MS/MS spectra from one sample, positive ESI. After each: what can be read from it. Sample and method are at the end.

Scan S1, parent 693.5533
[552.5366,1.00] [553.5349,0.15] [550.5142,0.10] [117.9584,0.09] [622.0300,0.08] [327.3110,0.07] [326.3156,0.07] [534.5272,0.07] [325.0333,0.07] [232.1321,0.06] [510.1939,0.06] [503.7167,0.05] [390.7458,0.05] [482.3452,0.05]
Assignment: Precursor loses C2H8NO4P to 552.5366. A weak lead: PE-Cer 35:0;O3, C37H77N2O7P, [M+H]+. It comes off at 7.1 min.

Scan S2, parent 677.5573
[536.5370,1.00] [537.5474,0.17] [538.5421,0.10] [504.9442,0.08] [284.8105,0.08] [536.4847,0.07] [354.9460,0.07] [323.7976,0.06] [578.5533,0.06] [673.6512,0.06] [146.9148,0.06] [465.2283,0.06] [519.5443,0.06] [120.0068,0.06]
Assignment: Precursor loses C2H8NO4P to 536.5370. Likely the lipid PE-Cer 35:0;O2 (C37H77N2O6P, [M+H]+). It comes off at 9.2 min.

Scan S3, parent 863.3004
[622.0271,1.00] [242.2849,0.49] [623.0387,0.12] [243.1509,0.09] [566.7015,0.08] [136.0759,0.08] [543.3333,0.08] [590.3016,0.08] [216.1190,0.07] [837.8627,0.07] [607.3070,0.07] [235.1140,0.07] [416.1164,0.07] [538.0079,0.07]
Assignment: Low-mass fragments fit 136.0759 C8H10NO+. Formula: undetermined. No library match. It comes off at 6.5 min.

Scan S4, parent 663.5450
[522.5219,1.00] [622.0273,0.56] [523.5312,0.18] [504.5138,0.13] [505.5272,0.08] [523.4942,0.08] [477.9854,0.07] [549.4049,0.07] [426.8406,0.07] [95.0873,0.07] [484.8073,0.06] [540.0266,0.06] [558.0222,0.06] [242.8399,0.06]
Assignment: Likely the lipid PE-Cer 34:0;O2 (C36H75N2O6P, [M+H]+). This scan alone may not settle the call. It comes off at 8.3 min.

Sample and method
Mass spectrometer: impact
Study design: Mouse caecum tissue extracts were profiled by untargeted LC-MS/MS to study metabolites linked to intestinal FXR agonism and colon cancer. Runs include healthy caecum samples, colorectal cancer samples, solvent blanks, wash runs and standard mixes.
This injection: method: C18 RP-UHPLC, Bruker Maxis Impact, positive ESI; run type: blank
Data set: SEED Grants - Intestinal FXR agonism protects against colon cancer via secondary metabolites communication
Keywords: SEED Grants, Mouse, GNPS, Metabolomics
